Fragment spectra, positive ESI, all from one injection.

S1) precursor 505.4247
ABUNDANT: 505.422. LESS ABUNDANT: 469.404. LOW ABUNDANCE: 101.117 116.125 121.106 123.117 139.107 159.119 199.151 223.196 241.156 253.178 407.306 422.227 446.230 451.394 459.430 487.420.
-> Mass differences fit 2 H2O to 469.404, 3 H2O to 451.394. RT = 2.7 min

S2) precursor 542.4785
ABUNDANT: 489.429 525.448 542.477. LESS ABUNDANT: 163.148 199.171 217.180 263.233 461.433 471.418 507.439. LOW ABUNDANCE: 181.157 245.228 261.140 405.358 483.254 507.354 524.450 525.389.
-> Fragments with one fitting formula: 163.148 C12H19+. RT = 2.7 min

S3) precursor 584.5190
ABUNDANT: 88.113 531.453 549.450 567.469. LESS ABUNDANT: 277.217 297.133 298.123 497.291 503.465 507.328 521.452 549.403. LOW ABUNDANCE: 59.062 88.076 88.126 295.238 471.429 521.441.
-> Fragments with one fitting formula: 88.113 C5H14N+, 88.076 C4H10NO+. RT = 2.7 min

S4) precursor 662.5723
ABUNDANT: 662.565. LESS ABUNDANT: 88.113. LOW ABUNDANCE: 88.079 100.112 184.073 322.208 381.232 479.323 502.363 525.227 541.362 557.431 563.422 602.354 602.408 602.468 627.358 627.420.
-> Fragments with one fitting formula: 100.112 C6H14N+, 88.113 C5H14N+. RT = 2.8 min

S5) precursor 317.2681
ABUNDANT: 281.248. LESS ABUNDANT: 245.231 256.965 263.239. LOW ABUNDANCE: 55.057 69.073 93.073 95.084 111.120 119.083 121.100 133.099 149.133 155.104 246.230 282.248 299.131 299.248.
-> Tentatively 9,10-Dihydroxystearic acid, CCCCCCCCC(O)C(O)CCCCCCCC(=O)O or a related isomer (C18H36O4, [M+H]+). RT = 2.8 min

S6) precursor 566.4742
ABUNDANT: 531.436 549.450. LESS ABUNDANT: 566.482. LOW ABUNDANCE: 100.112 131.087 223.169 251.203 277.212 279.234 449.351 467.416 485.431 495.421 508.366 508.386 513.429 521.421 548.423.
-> Mass differences fit NH3 to 549.450, C2H7N to 521.421. Fragments with one fitting formula: 100.112 C6H14N+. Formula candidates: C32H65NNaO5+ (63% of fragment height). RT = 2.8 min

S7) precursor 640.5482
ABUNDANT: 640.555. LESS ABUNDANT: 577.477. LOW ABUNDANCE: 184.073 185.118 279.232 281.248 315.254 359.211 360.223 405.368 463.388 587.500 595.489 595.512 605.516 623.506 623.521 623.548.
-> Mass differences fit H2O + NH3 to 605.516. RT = 2.8 min

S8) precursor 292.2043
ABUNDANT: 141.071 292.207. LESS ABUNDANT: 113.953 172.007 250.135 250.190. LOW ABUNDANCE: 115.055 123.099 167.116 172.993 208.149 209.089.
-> Tentative composition C21H26N+. Likely class: Naphthalenes. Estimated probability 0.71. RT = 2.8 min.
Peak assignments: 115.055 = C9H7+ | 141.071 = C11H9+ | 292.207 = C21H26N+ precursor

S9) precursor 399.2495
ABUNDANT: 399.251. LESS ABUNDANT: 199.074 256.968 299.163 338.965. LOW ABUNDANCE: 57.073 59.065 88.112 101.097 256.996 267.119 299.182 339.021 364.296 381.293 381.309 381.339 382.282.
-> Tentative composition C18H40O7P+. RT = 2.8 min

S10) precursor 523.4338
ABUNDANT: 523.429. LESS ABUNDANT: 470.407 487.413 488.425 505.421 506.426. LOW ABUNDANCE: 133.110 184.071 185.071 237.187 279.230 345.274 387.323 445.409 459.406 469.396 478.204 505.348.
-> Mass differences fit 2 H2O to 487.413. RT = 2.8 min

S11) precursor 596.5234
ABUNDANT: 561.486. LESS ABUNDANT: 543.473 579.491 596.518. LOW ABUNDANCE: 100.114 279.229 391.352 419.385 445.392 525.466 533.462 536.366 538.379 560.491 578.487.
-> Tentative composition C36H70NO5+. This ion alone may not settle the call. Estimated probability 0.89. RT = 2.8 min.
Peak assignments: 525.466 = C36H61O2+ loss of H9NO3 | 561.486 = C36H65O4+ loss of H2O + NH3

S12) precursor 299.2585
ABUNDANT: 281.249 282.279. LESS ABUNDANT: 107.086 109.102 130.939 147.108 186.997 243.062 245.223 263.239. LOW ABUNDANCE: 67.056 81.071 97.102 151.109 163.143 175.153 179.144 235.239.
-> Tentative composition C18H35O3+. RT = 2.9 min

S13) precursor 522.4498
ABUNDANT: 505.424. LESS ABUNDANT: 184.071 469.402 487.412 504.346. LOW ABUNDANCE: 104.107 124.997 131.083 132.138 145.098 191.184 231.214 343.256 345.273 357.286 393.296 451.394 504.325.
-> Mass differences fit NH3 to 505.424. Fragments with one fitting formula: 104.107 C5H14NO+. RT = 2.9 min

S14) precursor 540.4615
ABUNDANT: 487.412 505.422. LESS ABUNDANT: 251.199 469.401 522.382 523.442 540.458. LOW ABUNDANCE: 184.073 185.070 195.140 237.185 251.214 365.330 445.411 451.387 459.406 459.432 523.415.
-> Tentative composition C32H62NO5+. This spectrum alone may not be enough to confirm it. RT = 2.9 min

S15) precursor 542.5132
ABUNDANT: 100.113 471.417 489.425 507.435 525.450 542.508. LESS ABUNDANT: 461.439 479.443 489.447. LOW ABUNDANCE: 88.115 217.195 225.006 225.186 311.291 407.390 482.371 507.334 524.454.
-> Fragments with one fitting formula: 100.113 C6H14N+. RT = 2.9 min

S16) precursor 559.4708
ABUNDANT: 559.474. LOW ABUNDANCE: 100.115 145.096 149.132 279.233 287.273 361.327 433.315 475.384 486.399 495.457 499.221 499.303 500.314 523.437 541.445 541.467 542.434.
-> Tentative composition C36H63O4+. RT = 2.9 min

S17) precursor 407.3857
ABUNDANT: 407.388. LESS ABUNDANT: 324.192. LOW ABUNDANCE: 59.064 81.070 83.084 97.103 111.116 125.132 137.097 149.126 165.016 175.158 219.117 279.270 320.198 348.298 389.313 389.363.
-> Tentative composition C27H51O2+. Possibly formed in the source. RT = 2.9 min

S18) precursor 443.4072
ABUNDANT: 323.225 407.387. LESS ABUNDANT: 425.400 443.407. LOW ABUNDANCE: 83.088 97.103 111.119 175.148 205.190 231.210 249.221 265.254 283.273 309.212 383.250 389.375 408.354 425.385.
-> Tentative composition C27H55O4+. RT = 2.9 min

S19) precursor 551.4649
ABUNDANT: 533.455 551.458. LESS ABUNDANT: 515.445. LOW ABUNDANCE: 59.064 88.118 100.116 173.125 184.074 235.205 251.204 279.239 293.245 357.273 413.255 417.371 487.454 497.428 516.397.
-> Mass differences fit H2O to 533.455, 2 H2O to 515.445. Formula candidates: C34H63O5+ (42% of fragment height). Top candidate: [M+H]+ of C34H62O5. Assuming C34H63O5+: fragments: 533.455 C34H61O4+, 515.445 C34H59O3+, 417.371 C28H49O2+, 235.205 C16H27O+. RT = 3.0 min

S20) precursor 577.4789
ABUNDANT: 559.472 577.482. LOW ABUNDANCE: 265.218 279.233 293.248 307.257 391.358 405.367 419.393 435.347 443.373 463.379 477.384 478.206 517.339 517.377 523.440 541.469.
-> Tentative composition C36H65O5+. Estimated probability 0.56. RT = 3.0 min.
Peak assignments: 279.233 = C18H31O2+ | 391.358 = C26H47O2+ | 435.347 = C27H47O4+ | 443.373 = C26H51O5+ | 523.440 = C32H59O5+ loss of C4H6 | 559.472 = C36H63O4+ loss of H2O | 577.482 = C36H65O5+ precursor

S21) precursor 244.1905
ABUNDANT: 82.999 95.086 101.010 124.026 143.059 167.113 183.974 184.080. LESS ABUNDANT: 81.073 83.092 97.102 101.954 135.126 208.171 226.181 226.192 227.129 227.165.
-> Tentative composition C13H26NO3+. RT = 3.0 min

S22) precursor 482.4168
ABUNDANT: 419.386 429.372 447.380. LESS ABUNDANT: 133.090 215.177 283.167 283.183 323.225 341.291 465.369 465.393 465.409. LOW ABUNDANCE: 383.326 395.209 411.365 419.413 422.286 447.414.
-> Mass differences fit NH3 to 465.393. RT = 3.0 min

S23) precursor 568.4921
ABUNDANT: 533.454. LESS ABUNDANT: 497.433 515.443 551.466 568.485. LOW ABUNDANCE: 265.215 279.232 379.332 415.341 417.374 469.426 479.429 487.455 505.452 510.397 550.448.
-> Tentative composition C34H66NO5+. Estimated probability 0.58. RT = 3.1 min.
Peak assignments: 265.215 = C17H29O2+ | 279.232 = C18H31O2+ | 497.433 = C34H57O2+ loss of H9NO3 | 533.454 = C34H61O4+ loss of H2O + NH3 | 551.466 = C34H63O5+ loss of NH3

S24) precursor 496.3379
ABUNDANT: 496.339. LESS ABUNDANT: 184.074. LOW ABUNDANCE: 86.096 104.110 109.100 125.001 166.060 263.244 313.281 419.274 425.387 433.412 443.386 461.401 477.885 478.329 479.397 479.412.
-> Composition C24H51NO7P+; not identified further. Likely class: Glycerophospholipids. This scan alone may not settle the call. Estimated probability 0.95. RT = 3.1 min.
Peak assignments: 86.096 = C5H12N+ | 125.001 = C2H6O4P+ | 184.074 = C5H15NO4P+ | 478.329 = C24H49NO6P+ loss of H2O | 496.339 = C24H51NO7P+ precursor

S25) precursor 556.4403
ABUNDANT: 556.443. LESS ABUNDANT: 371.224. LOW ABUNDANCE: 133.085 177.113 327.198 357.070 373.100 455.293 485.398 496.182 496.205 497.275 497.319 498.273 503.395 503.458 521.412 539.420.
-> C28H62NO9+; most likely C28H58O9 as [M+NH4]+. No structure assigned. RT = 3.1 min

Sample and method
Sample: run type: pooled QC
Study: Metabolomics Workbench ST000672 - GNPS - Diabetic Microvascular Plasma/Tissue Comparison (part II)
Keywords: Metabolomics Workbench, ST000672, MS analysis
